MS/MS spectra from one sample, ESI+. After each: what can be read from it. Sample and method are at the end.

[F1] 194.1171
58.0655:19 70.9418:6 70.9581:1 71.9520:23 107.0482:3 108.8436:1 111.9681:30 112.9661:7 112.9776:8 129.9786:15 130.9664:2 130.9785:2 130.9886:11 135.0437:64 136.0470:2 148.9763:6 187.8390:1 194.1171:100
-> C11H16NO2+; most likely C11H16NO2 as [M]+. No structure assigned. Elutes at 5.0 min.

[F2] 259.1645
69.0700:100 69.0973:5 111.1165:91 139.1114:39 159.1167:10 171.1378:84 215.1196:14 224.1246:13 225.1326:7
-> Tentative composition C12H23N2O4+. Estimated probability 0.53. Elutes at 5.0 min.
Annotated peaks: 69.0700 C5H9+ | 111.1165 C8H15+ | 139.1114 C9H15O+ | 171.1378 C10H19O2+ loss of C2H4N2O2

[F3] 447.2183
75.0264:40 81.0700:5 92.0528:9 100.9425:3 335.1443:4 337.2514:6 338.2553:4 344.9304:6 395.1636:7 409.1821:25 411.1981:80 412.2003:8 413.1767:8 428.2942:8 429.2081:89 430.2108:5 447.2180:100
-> Ranked ion formulas (unconfirmed): C25H35O5S+ (score 0.22, explains 63%). Losses from the precursor: H2O to 429.2081, 2 H2O to 411.1981. Fragments with one fitting formula: 81.0700 C6H9+. Elutes at 5.1 min.

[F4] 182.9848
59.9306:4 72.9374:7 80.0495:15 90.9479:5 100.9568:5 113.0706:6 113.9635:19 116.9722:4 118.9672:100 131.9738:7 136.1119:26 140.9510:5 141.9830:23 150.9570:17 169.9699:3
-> Likely inorganic or metal-containing ion. Estimated probability 0.80. Elutes at 4.6 min.

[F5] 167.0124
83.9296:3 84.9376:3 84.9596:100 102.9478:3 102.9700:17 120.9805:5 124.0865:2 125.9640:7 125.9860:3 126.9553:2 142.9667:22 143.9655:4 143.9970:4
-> Likely inorganic or metal-containing ion. Estimated probability 0.80. Elutes at 4.8 min.

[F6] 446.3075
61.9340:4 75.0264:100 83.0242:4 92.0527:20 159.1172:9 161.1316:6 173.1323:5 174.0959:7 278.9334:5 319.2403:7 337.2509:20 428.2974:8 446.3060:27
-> Tentative composition C27H44NO2S+. Estimated probability 0.72. Elutes at 4.7 min.
Chance of each structure: CSCCNC(=O)CCC(C)C1CCC2C3C(O)C(O)C4CC(O)CCC4(C)C3CCC12C as [M+H-2H2O]+: 0.17 | CSCCNC(=O)CCC(C)C1CCC2C3C(O)CC4CC(=O)CCC4(C)C3CCC12C as [M+H-H2O]+ (in silico): 0.06 | other: 0.77
Annotated peaks: 75.0264 C3H7S+ | 92.0527 C3H10NS+ | 159.1172 C12H15+ | 161.1316 C12H17+ | 173.1323 C13H17+ | 319.2403 C24H31+ | 337.2509 C24H33O+ | 428.2974 C27H42NOS+ loss of H2O | 446.3060 precursor

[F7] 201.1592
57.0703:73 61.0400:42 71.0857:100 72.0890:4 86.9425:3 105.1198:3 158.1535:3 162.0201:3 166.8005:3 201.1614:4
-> C10H21N2O2+; most likely C10H20N2O2 as [M+H]+. No structure assigned. Estimated probability 0.89. Elutes at 4.5 min.
Annotated peaks: 57.0703 C4H9+ | 71.0857 C5H11+ | 201.1614 precursor

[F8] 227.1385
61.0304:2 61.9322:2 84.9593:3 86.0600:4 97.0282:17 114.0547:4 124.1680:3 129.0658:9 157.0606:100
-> Likely pentobarbital, CCCC(C)C1(CC)C(=O)NC(=O)NC1=O (C11H18N2O3, [M+H]+). Class: Azolidines. Estimated probability 0.74. Elutes at 4.8 min.
Chance of each structure for C11H18N2O3 [M+H]+: pentobarbital, CCCC(C)C1(CC)C(=O)NC(=O)NC1=O: 0.74 | other: 0.26
Annotated peaks: 97.0282 C5H5O2+ | 114.0547 C5H8NO2+ | 129.0658 C5H9N2O2+ loss of C6H10O | 157.0606 C6H9N2O3+ loss of C5H10

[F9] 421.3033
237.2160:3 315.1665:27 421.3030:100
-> Tentative composition C24H41N2O4+. A better scan would help confirm this. Elutes at 4.6 min.

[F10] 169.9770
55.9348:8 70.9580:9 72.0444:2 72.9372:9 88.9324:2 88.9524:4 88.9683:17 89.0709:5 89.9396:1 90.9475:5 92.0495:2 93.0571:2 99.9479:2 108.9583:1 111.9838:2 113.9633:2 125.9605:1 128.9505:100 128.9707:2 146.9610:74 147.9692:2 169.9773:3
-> Likely inorganic or metal-containing ion. Estimated probability 0.80. Elutes at 4.8 min.

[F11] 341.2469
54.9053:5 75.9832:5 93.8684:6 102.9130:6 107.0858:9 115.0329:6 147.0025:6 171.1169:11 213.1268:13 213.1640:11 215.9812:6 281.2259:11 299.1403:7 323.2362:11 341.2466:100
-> C23H33O2+; most likely C23H32O2 as [M+H]+. No structure assigned. Estimated probability 0.80. Elutes at 4.6 min.
Chance of each structure for C23H32O2 [M+H]+: Medrogestone, CC(=O)C1(C)CCC2C3C=C(C)C4=CC(=O)CCC4(C)C3CCC21C: 0.23 | C#CC1(OC(C)=O)CCC2C3CCC4CC=CCC4(C)C3CCC21C: 0.11 | CC(=O)C1CCC2C3C=CC4=CC(=O)C(C)(C)CC4(C)C3CCC12C: 0.08 | other: 0.58
Annotated peaks: 107.0858 C8H11+ | 171.1169 C13H15+ | 213.1268 C15H17O+ | 213.1640 C16H21+ | 281.2259 C21H29+ loss of C2H4O2 | 323.2362 C23H31O+ loss of H2O | 341.2466 precursor

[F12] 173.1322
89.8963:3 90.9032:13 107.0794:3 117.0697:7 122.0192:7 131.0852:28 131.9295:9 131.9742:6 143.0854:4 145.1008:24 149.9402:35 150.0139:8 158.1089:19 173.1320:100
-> The ion is C13H17+. Estimated probability 0.99. Elutes at 4.7 min.
Chance of each structure for C13H18O [M+H-H2O]+: 4,6,7-trimethyl-1,2,3,4-tetrahydronaphthalen-1-ol, Cc1cc2c(cc1C)C(O)CCC2C: 0.10 | 2,2,4,7-tetramethyl-1,3-dihydroinden-1-ol, Cc1ccc(C)c2c1CC(C)(C)C2O: 0.04 | other: 0.86
Annotated peaks: 117.0697 C9H9+ loss of C4H8 | 131.0852 C10H11+ loss of C3H6 | 143.0854 C11H11+ loss of C2H6 | 145.1008 C11H13+ loss of C2H4 | 158.1089 C12H14+• | 173.1320 precursor

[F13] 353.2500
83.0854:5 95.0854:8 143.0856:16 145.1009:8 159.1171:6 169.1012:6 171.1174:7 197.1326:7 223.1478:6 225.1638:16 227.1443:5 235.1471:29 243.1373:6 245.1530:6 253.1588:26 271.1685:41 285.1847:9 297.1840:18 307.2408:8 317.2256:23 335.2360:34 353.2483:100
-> Fragments with one fitting formula: 145.1009 C11H13+, 143.0856 C11H11+, 95.0854 C7H11+, 83.0854 C6H11+. Elutes at 4.6 min.

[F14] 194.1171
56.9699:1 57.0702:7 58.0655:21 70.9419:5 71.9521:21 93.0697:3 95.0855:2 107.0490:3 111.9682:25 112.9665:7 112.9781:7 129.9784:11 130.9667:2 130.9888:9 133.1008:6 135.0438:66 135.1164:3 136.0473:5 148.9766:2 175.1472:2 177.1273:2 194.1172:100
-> C11H16NO2+; most likely C11H16NO2 as [M]+. No structure assigned. Estimated probability 0.80. Elutes at 4.7 min.
Chance of each structure for C11H16NO2 [M]+: (4-carboxyphenyl)methyl-trimethylazanium, C[N+](C)(C)Cc1ccc(C(=O)O)cc1: 0.48 | (3-carboxyphenyl)methyl-trimethylazanium, C[N+](C)(C)Cc1cccc(C(=O)O)c1: 0.03 | other: 0.49
Annotated peaks: 57.0702 C4H9+ | 58.0655 C3H8N+ | 93.0697 C7H9+ | 133.1008 C10H13+ loss of CH3NO2 | 135.0438 C8H7O2+ loss of C3H9N | 135.1164 C10H15+ loss of CHNO2 | 194.1172 precursor

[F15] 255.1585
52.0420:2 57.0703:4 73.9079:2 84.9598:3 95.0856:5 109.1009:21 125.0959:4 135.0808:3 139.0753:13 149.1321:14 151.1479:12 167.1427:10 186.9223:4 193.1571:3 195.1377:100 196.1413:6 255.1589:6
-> C14H23O4+; most likely C14H22O4 as [M+H]+. No structure assigned. Estimated probability 0.89. Elutes at 4.8 min.
Annotated peaks: 57.0703 C4H9+ | 95.0856 C7H11+ | 109.1009 C8H13+ | 125.0959 C8H13O+ | 139.0753 C8H11O2+ | 149.1321 C11H17+ | 151.1479 C11H19+ | 167.1427 C11H19O+ loss of C3H4O3 | 195.1377 C12H19O2+ loss of C2H4O2 | 255.1589 precursor

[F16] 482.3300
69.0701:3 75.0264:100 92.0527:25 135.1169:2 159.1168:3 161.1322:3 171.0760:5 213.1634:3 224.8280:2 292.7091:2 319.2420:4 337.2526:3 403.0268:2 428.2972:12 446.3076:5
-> Tentatively CSCCNC(=O)CCC(C)C1CCC2C3C(O)C(O)C4CC(O)CCC4(C)C3CCC12C (C27H47NO4S, [M+H]+). Class: Steroids and steroid derivatives. Estimated probability 0.55. Elutes at 4.7 min.
Chance of each structure for C27H47NO4S [M+H]+: CSCCNC(=O)CCC(C)C1CCC2C3C(O)C(O)C4CC(O)CCC4(C)C3CCC12C: 0.55 | CSCCNC(=O)CCC(C)C1CCC2C3C(O)CC4CC(O)CCC4(C)C3CC(O)C12C: 0.17 | other: 0.28
Annotated peaks: 75.0264 C3H7S+ | 92.0527 C3H10NS+ | 428.2972 C27H42NOS+ loss of 3 H2O | 446.3076 C27H44NO2S+ loss of 2 H2O

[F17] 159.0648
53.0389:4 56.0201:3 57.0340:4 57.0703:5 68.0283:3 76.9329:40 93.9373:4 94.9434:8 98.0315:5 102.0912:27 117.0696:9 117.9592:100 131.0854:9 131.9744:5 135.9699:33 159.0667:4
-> Likely inorganic or metal-containing ion. A better scan would help confirm this. Estimated probability 0.78. Elutes at 4.7 min.

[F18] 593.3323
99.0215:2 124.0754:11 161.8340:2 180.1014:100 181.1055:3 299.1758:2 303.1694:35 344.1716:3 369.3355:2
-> Tentatively Urobilinogen, CCC1=C(C)C(Cc2[nH]c(Cc3[nH]c(CC4NC(=O)C(C)=C4CC)c(C)c3CCC(=O)O)c(CCC(=O)O)c2C)NC1=O (C33H44N4O6, [M+H]+). Class: Tetrapyrroles and derivatives. Estimated probability 0.63. Elutes at 5.0 min.
Chance of each structure for C33H44N4O6 [M+H]+: Urobilinogen, CCC1=C(C)C(Cc2[nH]c(Cc3[nH]c(CC4NC(=O)C(C)=C4CC)c(C)c3CCC(=O)O)c(CCC(=O)O)c2C)NC1=O: 0.63 | CCC1=C(C)C(Cc2[nH]c(Cc3[nH]c(CC4NC(=O)C(CC)=C4C)c(C)c3CCC(=O)O)c(CCC(=O)O)c2C)NC1=O: 0.06 | other: 0.31
Annotated peaks: 124.0754 C7H10NO+ | 180.1014 C10H14NO2+ | 303.1694 C17H23N2O3+

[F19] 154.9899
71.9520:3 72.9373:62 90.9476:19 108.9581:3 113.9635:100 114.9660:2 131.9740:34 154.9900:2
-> Likely inorganic or metal-containing ion. Estimated probability 0.80. Elutes at 4.8 min.

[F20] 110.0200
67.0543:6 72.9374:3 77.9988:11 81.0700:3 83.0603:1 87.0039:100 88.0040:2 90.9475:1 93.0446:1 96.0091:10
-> Likely magnesium adduct ion: MgC2H4N3O+. A better scan would help confirm this. Estimated probability 0.90. Elutes at 4.8 min.

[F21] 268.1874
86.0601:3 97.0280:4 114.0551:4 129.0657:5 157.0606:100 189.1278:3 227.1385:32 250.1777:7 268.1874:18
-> Unassigned. Elutes at 4.7 min.

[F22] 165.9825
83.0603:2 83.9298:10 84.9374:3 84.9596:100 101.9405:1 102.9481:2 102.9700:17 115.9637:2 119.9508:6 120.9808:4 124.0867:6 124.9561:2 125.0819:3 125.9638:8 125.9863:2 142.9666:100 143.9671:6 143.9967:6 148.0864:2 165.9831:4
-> Likely inorganic or metal-containing ion. Estimated probability 0.80. Elutes at 4.8 min.

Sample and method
Sample origin: Rattus
MS platform: Q Exactive
Preparation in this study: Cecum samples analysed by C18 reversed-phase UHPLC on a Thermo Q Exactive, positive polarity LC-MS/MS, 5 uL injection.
Material: cecum
Method: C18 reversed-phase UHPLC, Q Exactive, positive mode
Data set: SEED - Rat Cecum
